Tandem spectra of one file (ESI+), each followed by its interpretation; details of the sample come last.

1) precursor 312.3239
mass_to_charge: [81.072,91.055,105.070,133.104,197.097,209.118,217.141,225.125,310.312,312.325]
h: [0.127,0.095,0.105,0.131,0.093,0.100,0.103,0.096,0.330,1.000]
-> Best ion formula, uncertain: C20H42NO+. The call may need more than this one scan. It comes off at 554 s.

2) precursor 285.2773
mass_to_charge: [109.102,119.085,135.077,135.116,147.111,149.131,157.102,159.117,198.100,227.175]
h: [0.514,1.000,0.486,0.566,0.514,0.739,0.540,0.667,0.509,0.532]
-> Best ion formula, uncertain: C18H37O2+. A better scan would help confirm this. Some main peaks are unassigned, so the spectrum may be mixed. It comes off at 555 s.

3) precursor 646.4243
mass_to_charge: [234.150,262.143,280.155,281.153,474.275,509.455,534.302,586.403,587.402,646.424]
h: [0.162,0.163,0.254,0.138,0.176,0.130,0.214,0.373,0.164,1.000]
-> Best ion formula, uncertain: C35H61NNaO8+. A better scan would help confirm this. It comes off at 562 s.
Peak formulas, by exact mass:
  646.424 C35H61NNaO8+ (precursor)
  587.402 C35H55O7+ loss of H6NNaO
  586.403 C33H57NNaO6+ loss of C2H4O2
  534.302 C27H45NNaO8+ loss of C8H16
  509.455 C32H61O4+ loss of C3NNaO4
  234.150 C14H20NO2+

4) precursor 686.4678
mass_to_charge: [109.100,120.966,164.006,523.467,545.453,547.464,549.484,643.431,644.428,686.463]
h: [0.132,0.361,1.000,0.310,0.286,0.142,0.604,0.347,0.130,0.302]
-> The ion is C35H70NNaO8P+. Class: Glycerophospholipids. It comes off at 562 s.
Peak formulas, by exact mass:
  644.428 C32H64NNaO8P+ loss of C3H6
  643.431 C33H65NaO8P+ loss of C2H5N
  545.453 C33H62NaO4+ loss of C2H8NO4P

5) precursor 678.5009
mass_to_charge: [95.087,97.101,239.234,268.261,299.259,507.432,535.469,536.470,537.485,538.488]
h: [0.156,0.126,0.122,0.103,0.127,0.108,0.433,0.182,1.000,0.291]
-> Likely formula C36H72NO8P ([M+H]+, ion C36H73NO8P+). Class: Glycerophospholipids. It comes off at 563 s.
Peak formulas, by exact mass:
  537.485 C34H65O4+ loss of C2H8NO4P
  299.259 C18H35O3+
  268.261 C17H34NO+
  97.101 C7H13+
  95.087 C7H11+

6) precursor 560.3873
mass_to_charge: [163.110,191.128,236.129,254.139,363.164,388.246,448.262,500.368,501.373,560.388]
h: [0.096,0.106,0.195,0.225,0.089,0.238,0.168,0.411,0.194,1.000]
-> Best ion formula, uncertain: C31H55NNaO6+. A better scan would help confirm this. It comes off at 564 s.
Peak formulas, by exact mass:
  560.388 C31H55NNaO6+ (precursor)
  500.368 C29H51NNaO4+ loss of C2H4O2
  388.246 C21H35NNaO4+ loss of C10H20O2
  236.129 C13H18NO3+
  191.128 C9H19O4+

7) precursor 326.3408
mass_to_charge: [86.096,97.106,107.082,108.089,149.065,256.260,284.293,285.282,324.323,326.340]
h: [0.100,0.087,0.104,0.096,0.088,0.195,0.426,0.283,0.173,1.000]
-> Best ion formula, uncertain: C21H44NO+. A better scan would help confirm this. It comes off at 567 s.

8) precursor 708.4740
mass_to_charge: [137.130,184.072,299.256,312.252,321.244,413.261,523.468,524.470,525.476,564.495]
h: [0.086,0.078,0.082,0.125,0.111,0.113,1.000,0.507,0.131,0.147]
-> Probably PS 30:0, C36H70NO10P, as [M+H]+. It comes off at 567 s.
Peak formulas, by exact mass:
  524.470 C32H62NO4+ loss of C4H9O6P
  321.244 C20H33O3+
  312.252 C18H34NO3+
  299.256 C18H35O3+
  184.072 C5H15NO4P+

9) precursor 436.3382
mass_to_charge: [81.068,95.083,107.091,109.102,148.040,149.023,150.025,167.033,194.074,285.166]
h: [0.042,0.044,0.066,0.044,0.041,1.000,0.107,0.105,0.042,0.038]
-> Best ion formula, uncertain: C26H46NO4+. A better scan would help confirm this. It comes off at 567 s.
Peak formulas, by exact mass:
  167.033 C8H7O4+
  149.023 C8H5O3+
  148.040 C8H6NO2+
  109.102 C8H13+
Candidates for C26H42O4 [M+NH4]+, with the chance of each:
  Diisononyl phthalate, CC(C)CCCCCCOC(=O)c1ccccc1C(=O)OCCCCCCC(C)C (0.13)
  Octyl decyl phthalate, CCCCCCCCCCOC(=O)c1ccccc1C(=O)OCCCCCCCC (0.05)
  Dinonyl phthalate, CCCCCCCCCOC(=O)c1ccccc1C(=O)OCCCCCCCCC (0.05)
  other (0.77)

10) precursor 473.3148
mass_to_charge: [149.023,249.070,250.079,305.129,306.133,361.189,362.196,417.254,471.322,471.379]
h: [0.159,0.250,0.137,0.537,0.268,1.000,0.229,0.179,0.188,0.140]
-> Likely formula C29H45O3P ([M+H]+, ion C29H46O3P+). Class: Benzene and substituted derivatives. A better scan would help confirm this. It comes off at 569 s.
Peak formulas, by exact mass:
  417.254 C25H38O3P+ loss of C4H8
  361.189 C21H30O3P+ loss of C8H16
  305.129 C17H22O3P+ loss of C12H24
Candidates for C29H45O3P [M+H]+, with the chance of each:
  CC(C)(C)c1ccc(OP(C)(=O)Oc2ccc(C(C)(C)C)cc2C(C)(C)C)c(C(C)(C)C)c1 (0.20)
  bis(2,4-ditert-butylphenyl) methyl phosphite, COP(Oc1ccc(C(C)(C)C)cc1C(C)(C)C)Oc1ccc(C(C)(C)C)cc1C(C)(C)C (0.11)
  Cc1cc(C(C)(C)C)c(OP(O)Oc2ccc(C(C)(C)C)cc2C(C)(C)C)c(C(C)(C)C)c1 (0.09)
  other (0.60)

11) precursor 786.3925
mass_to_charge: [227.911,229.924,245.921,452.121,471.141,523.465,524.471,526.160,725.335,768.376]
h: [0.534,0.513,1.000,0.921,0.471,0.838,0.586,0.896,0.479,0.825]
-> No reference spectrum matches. No confident formula. It comes off at 570 s.

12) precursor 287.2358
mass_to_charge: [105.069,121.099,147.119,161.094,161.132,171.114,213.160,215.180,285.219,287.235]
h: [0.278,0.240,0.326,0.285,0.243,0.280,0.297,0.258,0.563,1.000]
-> The ion is C20H31O+. It comes off at 572 s.

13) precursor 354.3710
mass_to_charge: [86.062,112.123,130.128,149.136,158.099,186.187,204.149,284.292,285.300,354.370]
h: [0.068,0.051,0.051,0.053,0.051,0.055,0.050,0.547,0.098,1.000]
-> Likely formula C23H47NO ([M+H]+, ion C23H48NO+). It comes off at 592 s.
Peak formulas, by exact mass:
  354.370 C23H48NO+ (precursor)
  284.292 C18H38NO+ loss of C5H10
  186.187 C11H24NO+ loss of C12H24
Candidates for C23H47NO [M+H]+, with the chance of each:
  amylamine-C18:0, CCCCCCCCCCCCCCCCCC(=O)NCCCCC (0.06)
  N-(3-methylbutyl)octadecanamide, CCCCCCCCCCCCCCCCCC(=O)NCCC(C)C (0.05)
  other (0.89)

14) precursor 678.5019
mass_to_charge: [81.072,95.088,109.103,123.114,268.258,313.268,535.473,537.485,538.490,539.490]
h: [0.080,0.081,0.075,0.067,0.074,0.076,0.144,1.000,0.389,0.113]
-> Best ion formula, uncertain: C36H73NO8P+. Class: Glycerophospholipids. It comes off at 594 s.
Peak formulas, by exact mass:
  537.485 C34H65O4+ loss of C2H8NO4P
  535.473 C34H63O4+ loss of C2H10NO4P
  81.072 C6H9+

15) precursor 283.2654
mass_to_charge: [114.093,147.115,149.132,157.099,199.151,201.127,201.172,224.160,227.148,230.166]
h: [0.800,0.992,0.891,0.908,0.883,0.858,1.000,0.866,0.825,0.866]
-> Best ion formula, uncertain: C18H35O2+. A better scan would help confirm this. Some main peaks are unassigned, so the spectrum may be mixed. It comes off at 596 s.

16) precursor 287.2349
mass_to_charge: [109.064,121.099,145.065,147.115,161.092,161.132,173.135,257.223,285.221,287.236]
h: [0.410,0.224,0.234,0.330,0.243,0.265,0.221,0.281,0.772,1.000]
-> Best ion formula, uncertain: C20H31O+. It comes off at 601 s.

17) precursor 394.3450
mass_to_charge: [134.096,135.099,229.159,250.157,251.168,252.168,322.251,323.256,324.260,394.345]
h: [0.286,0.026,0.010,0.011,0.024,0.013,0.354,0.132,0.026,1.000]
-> Tentatively DODPA, CC(C)(C)CC(C)(C)c1ccc(Nc2ccc(C(C)(C)CC(C)(C)C)cc2)cc1 (C28H43N, [M+H]+). Class: Benzene and substituted derivatives. It comes off at 608 s.
Peak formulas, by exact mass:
  394.345 C28H44N+ (precursor)
  322.251 C23H32N+ loss of C5H12
  134.096 C9H12N+
Candidates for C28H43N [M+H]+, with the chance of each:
  DODPA, CC(C)(C)CC(C)(C)c1ccc(Nc2ccc(C(C)(C)CC(C)(C)C)cc2)cc1 (0.69)
  CCCCCC(C)(C)c1ccc(Nc2ccc(C(C)(C)CCCCC)cc2)cc1 (0.12)
  CCC(C)(C)C(C)(C)c1ccc(Nc2ccc(C(C)(C)C(C)(C)CC)cc2)cc1 (0.04)
  other (0.15)

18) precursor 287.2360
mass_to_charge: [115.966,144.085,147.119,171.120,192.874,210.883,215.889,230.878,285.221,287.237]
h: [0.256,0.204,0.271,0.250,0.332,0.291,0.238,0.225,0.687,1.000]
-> Best ion formula, uncertain: C20H31O+. Some main peaks are unassigned, so the spectrum may be mixed. It comes off at 637 s.

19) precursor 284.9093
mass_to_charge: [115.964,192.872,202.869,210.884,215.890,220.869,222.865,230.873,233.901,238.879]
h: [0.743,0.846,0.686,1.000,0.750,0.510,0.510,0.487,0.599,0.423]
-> Reads as inorganic or metal-containing ion. It comes off at 650 s.

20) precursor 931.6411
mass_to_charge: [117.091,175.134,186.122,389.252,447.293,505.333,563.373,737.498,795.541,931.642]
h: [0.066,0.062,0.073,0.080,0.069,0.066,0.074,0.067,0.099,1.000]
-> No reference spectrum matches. No confident formula. It comes off at 663 s.

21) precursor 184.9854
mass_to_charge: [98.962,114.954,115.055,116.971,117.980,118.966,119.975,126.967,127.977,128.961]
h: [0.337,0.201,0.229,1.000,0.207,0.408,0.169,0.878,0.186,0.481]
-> Reads as inorganic or metal-containing ion. It comes off at 672 s.

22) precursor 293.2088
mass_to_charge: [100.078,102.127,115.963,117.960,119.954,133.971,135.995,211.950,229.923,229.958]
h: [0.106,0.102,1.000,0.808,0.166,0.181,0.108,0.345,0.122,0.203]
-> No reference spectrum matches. No confident formula. Low-mass fragments fit 102.127 C6H16N+. It comes off at 674 s.

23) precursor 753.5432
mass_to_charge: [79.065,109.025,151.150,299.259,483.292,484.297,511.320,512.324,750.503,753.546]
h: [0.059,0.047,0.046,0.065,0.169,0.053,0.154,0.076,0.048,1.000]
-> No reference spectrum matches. No confident formula. Low-mass fragments fit 151.150 C11H19+. It comes off at 677 s.

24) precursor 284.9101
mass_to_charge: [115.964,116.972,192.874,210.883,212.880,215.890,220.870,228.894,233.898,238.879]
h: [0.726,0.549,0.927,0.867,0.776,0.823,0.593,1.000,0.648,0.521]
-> Reads as inorganic or metal-containing ion. A better scan would help confirm this. It comes off at 680 s.

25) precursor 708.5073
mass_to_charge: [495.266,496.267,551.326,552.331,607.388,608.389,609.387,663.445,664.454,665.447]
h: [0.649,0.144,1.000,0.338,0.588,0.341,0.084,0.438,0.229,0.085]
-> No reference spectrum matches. Candidate ion formulas, none certain: C37H76NO7P2+, score 0.09. Mass differences fit C2H7N to 663.445. It comes off at 692 s.

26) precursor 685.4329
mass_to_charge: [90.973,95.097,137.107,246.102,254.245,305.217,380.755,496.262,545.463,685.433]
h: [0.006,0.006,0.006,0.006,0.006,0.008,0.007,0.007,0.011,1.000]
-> The ion is C42H63NaO4P+. Another ion of the same compound would help confirm this. It comes off at 693 s.

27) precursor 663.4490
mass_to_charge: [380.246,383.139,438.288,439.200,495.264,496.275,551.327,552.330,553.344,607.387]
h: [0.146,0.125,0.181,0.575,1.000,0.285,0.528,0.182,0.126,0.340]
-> Best ion formula, uncertain: C42H64O4P+. It comes off at 695 s.
Peak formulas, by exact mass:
  607.387 C38H56O4P+ loss of C4H8
  553.344 C34H50O4P+ loss of C8H14
  551.327 C34H48O4P+ loss of C8H16
  495.264 C30H40O4P+ loss of C12H24
  439.200 C26H32O4P+
  383.139 C22H24O4P+
Candidates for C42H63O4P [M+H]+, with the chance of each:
  Tris(2,4-di-tert-butylphenyl)phosphate, CC(C)(C)c1ccc(OP(=O)(Oc2ccc(C(C)(C)C)cc2C(C)(C)C)Oc2ccc(C(C)(C)C)cc2C(C)(C)C)c(C(C)(C)C)c1 (0.19)
  tris(2,6-ditert-butylphenyl) phosphate, CC(C)(C)c1cccc(C(C)(C)C)c1OP(=O)(Oc1c(C(C)(C)C)cccc1C(C)(C)C)Oc1c(C(C)(C)C)cccc1C(C)(C)C (0.04)
  other (0.77)

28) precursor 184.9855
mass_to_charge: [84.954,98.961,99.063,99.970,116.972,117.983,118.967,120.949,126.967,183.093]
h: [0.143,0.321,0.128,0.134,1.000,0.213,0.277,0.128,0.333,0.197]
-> Reads as inorganic or metal-containing ion. It comes off at 708 s.

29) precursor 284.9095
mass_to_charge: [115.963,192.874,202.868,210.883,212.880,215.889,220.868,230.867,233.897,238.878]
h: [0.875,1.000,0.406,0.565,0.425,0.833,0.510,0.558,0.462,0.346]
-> Reads as inorganic or metal-containing ion. It comes off at 714 s.

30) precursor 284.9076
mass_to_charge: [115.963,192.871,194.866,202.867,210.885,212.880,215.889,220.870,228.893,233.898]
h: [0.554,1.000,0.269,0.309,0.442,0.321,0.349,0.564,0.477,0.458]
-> Reads as inorganic or metal-containing ion. A better scan would help confirm this. It comes off at 746 s.

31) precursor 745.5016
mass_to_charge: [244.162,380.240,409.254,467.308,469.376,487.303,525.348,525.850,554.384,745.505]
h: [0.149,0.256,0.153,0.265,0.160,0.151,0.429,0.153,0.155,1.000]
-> Best ion formula, uncertain: C38H75NaO10P+. A better scan would help confirm this. It comes off at 831 s.

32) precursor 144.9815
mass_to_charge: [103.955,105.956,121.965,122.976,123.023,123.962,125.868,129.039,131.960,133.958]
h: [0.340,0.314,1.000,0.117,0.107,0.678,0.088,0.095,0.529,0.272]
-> Reads as inorganic or metal-containing ion. It comes off at 840 s.

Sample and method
Source given for the study: environmental samples
MS platform: maXis
Preparation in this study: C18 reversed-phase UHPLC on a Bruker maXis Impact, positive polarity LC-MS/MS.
Setting: cave
Material: bacterial isolate
Title: Cave Bacteria Metabolic Profiling
